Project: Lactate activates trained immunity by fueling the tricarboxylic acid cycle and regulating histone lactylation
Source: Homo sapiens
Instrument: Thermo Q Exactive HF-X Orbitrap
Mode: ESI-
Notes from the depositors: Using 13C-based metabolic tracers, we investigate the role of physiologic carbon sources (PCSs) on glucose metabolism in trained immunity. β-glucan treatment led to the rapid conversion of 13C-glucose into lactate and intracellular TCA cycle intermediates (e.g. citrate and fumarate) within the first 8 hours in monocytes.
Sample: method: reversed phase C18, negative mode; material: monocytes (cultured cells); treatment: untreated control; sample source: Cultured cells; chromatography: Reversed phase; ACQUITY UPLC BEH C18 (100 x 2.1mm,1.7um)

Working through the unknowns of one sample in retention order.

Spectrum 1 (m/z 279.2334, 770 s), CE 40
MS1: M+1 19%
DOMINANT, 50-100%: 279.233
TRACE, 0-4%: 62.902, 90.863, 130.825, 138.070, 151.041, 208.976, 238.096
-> Best ion formula, uncertain: C18H31O2-. This scan alone may not settle the call.

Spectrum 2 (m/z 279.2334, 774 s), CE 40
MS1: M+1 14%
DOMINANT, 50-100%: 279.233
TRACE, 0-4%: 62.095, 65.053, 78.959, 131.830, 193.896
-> Best ion formula, uncertain: C18H31O2-.

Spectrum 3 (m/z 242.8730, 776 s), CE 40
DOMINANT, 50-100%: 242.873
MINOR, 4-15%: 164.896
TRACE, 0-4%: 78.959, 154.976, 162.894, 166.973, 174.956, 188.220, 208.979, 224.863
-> Reads as inorganic or metal-containing ion. This scan alone may not settle the call. Estimated probability 0.78.

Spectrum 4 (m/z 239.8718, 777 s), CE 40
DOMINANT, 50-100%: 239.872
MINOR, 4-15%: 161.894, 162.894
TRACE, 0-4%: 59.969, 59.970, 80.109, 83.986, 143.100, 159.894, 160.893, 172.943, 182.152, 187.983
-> Reads as inorganic or metal-containing ion. Estimated probability 0.80.

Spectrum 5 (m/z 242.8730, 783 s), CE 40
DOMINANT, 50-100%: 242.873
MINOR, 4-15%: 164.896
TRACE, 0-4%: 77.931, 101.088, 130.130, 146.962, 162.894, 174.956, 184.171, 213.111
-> Reads as inorganic or metal-containing ion. Estimated probability 0.80.

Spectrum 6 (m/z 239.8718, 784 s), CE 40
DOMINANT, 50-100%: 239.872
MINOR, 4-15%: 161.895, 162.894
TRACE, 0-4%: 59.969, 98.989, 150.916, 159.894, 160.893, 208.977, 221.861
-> Reads as inorganic or metal-containing ion. Estimated probability 0.80.

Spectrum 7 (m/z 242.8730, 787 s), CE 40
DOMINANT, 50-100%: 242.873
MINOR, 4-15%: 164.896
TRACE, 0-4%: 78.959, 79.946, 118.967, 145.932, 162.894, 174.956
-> Reads as inorganic or metal-containing ion. Estimated probability 0.80.

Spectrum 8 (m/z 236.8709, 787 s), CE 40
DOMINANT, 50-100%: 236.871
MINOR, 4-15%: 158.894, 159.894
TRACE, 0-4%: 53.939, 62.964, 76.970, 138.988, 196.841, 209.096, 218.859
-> Reads as inorganic or metal-containing ion. Estimated probability 0.80.

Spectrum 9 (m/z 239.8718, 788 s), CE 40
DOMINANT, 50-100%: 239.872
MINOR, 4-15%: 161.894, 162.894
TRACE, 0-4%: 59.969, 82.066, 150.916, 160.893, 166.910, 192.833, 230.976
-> Reads as inorganic or metal-containing ion. Estimated probability 0.80.

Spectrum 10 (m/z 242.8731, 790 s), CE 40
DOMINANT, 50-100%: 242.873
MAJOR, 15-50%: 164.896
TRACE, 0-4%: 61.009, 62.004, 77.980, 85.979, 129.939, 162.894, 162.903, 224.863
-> Reads as inorganic or metal-containing ion. This scan alone may not settle the call. Estimated probability 0.78.

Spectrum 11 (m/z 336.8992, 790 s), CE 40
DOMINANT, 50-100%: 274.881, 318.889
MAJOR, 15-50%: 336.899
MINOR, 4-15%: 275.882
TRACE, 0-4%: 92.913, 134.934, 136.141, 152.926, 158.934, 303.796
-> Reads as inorganic or metal-containing ion. Estimated probability 0.80.

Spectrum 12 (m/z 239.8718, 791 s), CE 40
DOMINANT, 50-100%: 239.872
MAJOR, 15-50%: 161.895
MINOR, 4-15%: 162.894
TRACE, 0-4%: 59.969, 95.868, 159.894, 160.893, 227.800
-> Reads as inorganic or metal-containing ion. Estimated probability 0.80.

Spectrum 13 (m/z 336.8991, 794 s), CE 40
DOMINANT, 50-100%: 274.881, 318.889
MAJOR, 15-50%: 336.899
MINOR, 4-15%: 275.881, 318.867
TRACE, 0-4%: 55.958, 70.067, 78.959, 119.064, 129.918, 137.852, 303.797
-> Reads as inorganic or metal-containing ion. Estimated probability 0.80.

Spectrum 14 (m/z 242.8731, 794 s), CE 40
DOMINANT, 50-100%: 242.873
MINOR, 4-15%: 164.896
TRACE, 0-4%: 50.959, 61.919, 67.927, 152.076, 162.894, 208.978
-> Reads as inorganic or metal-containing ion. Estimated probability 0.65.

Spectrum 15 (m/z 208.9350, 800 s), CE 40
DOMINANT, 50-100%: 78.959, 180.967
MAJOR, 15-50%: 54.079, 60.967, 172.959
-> Reads as inorganic or metal-containing ion. Estimated probability 0.65.

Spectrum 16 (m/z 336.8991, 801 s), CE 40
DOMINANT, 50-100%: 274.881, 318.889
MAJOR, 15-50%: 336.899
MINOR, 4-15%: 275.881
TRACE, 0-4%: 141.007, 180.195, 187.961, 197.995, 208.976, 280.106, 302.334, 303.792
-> Reads as inorganic or metal-containing ion. Estimated probability 0.80.

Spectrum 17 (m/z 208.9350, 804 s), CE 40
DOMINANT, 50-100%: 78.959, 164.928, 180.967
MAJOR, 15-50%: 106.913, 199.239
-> Reads as inorganic or metal-containing ion. Estimated probability 0.65.

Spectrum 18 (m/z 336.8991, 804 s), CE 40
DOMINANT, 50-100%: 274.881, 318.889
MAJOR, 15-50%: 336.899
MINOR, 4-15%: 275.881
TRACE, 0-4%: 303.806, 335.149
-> Reads as inorganic or metal-containing ion. Estimated probability 0.80.

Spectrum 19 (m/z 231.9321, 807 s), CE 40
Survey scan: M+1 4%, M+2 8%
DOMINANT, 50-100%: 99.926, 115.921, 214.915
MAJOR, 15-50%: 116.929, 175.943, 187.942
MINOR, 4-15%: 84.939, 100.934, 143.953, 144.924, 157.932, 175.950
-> Reads as inorganic or metal-containing ion. Estimated probability 0.80.
